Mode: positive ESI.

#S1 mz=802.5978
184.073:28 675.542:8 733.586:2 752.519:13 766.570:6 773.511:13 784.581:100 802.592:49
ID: Tentatively the lipid PC 36:2;O (C44H84NO9P, [M+H]+). This scan alone may not settle the call. Estimated probability 0.67. Retention time: 5.2 min.
Assigned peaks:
184.073 C5H15NO4P+
766.570 C44H81NO7P+ loss of 2 H2O
784.581 C44H83NO8P+ loss of H2O
802.592 C44H85NO9P+ precursor

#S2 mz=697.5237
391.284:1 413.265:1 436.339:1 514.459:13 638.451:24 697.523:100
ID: Best ion formula, uncertain: C37H75N2NaO6P+. Class: Sphingolipids. Estimated probability 0.51. Retention time: 5.2 min.
Assigned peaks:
638.451 C34H66NNaO6P+ loss of C3H9N
697.523 C37H75N2NaO6P+ precursor

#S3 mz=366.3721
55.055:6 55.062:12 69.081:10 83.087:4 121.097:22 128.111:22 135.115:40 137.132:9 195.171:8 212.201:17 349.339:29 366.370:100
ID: Best ion formula, uncertain: C24H48NO+. Retention time: 5.4 min.

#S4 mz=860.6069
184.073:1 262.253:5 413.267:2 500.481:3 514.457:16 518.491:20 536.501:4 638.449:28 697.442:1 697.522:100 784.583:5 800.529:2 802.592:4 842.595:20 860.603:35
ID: Best ion formula, uncertain: C46H86NO13+. Estimated probability 0.52. Retention time: 5.4 min.
Assigned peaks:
262.253 C18H32N+
518.491 C34H64NO2+
638.449 C32H64NO11+
697.522 C40H73O9+ loss of C6H13NO4
842.595 C46H84NO12+ loss of H2O
860.603 C46H86NO13+ precursor

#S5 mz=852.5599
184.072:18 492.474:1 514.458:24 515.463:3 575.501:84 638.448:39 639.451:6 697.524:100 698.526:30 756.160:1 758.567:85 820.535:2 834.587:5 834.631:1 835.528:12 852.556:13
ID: Best ion formula, uncertain: C43H83NO13P+. Estimated probability 0.62. Retention time: 5.2 min.
Assigned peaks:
184.072 C9H12O4+•
575.501 C37H67O4+
697.524 C40H73O9+ loss of C3H10NO4P
835.528 C43H80O13P+ loss of NH3
852.556 C43H83NO13P+ precursor

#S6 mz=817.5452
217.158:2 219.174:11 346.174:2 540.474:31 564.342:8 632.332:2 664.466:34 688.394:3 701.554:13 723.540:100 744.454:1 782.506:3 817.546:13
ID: Best ion formula, uncertain: C48H73N4O7+. This scan alone may not settle the call. Retention time: 5.3 min.

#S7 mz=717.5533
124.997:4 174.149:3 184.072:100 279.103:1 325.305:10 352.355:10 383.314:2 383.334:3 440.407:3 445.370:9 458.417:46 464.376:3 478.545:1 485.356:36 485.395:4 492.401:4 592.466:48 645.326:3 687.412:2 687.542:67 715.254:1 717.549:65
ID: Best ion formula, uncertain: C39H78N2O7P+. Estimated probability 0.68. Retention time: 5.1 min.
Assigned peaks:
124.997 C4HN2O3+
184.072 C9H12O4+•
352.355 C23H46NO+
458.417 C27H56NO4+
592.466 C32H67NO6P+ loss of C7H11NO
687.542 C38H76N2O6P+ loss of CH2O
717.549 C39H78N2O7P+ precursor

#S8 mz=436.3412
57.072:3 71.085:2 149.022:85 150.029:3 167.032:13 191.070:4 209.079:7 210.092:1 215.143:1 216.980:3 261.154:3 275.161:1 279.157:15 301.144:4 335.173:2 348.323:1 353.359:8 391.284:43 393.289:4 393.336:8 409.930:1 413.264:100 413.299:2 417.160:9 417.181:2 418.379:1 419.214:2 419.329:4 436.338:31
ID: Ion C26H46NO4+, likely [M+NH4]+ of C26H42O4; structure open. Class: Benzene and substituted derivatives. This scan alone may not settle the call. Estimated probability 0.88. Retention time: 5.2 min.
Assigned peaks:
149.022 C8H5O3+
191.070 C11H11O3+
209.079 C11H13O4+
279.157 C16H23O4+ loss of C10H23N
391.284 C24H39O4+ loss of C2H7N
393.336 C25H45O3+ loss of HNCO
436.338 C26H46NO4+ precursor

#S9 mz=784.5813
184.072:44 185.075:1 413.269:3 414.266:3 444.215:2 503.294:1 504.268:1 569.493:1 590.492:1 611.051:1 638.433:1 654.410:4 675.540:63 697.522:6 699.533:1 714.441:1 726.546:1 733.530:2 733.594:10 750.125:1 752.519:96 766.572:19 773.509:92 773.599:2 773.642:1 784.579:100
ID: Best ion formula, uncertain: C44H83NO8P+. Retention time: 5.2 min.

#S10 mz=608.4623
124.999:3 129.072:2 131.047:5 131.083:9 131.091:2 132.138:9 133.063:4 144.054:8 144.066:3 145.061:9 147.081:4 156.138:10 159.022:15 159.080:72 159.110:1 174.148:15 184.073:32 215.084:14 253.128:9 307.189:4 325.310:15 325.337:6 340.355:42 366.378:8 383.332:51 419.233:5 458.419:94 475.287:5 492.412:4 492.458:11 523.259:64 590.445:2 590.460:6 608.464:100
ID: Probably PC O-24:0, C32H66NO7P, as [M+H]+. Estimated probability 0.76. Retention time: 5.3 min.
Assigned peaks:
132.138 C7H18NO+
156.138 C9H18NO+
159.080 C11H11O+
174.148 C9H20NO2+
184.073 C5H15NO4P+
307.189 C18H27O4+
325.310 C21H41O2+
340.355 C22H46NO+
458.419 C27H56NO4+ loss of C5H11O3P
608.464 C32H67NO7P+ precursor

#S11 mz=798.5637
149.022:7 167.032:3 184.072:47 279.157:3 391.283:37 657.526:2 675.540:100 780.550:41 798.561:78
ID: The ion is C44H81NO9P+. Class: Glycerophospholipids. Estimated probability 0.96. Retention time: 5.2 min.
Assigned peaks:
149.022 C8H5O3+
184.072 C5H15NO4P+
391.283 C24H39O4+
780.550 C44H79NO8P+ loss of H2O
798.561 C44H81NO9P+ precursor

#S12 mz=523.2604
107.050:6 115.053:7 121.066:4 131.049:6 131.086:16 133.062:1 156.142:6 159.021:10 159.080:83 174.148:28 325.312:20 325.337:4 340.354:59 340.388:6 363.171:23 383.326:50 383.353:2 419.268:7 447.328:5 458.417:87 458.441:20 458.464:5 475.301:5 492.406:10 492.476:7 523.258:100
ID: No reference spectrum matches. Formula: undetermined. Low-mass fragments fit 131.086 C10H11+, 107.050 C7H7O+. Retention time: 5.3 min.

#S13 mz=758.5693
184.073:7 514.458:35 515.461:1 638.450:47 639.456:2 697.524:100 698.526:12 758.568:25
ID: Best ion formula, uncertain: C42H81NO8P+. This scan alone may not settle the call. Much of the strong signal is not assigned to this ion. Retention time: 5.2 min.

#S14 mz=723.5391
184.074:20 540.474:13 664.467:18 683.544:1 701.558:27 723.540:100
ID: The ion is C39H77N2NaO6P+. Estimated probability 0.97. Retention time: 5.3 min.
Assigned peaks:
664.467 C36H68NNaO6P+ loss of C3H9N
723.540 C39H77N2NaO6P+ precursor

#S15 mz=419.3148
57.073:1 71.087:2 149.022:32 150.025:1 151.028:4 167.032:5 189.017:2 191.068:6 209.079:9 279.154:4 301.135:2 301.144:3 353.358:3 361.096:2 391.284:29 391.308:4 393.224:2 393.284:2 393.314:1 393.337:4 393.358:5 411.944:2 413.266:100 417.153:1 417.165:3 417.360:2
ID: Best ion formula, uncertain: C26H43O4+. This scan alone may not settle the call. Much of the strong signal is not assigned to this ion. Retention time: 5.2 min.

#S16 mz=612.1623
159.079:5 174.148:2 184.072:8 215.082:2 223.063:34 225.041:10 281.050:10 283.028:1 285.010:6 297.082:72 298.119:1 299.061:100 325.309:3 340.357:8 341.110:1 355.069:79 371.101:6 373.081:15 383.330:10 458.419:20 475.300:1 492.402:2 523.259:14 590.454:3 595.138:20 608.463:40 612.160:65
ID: Reads as siloxane background ion. Estimated probability 0.95. Retention time: 5.3 min.

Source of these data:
Sample metadata: run type: pooled QC
Study: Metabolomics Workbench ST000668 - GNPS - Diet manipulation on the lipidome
Keywords: Metabolomics Workbench, ST000668, MS analysis
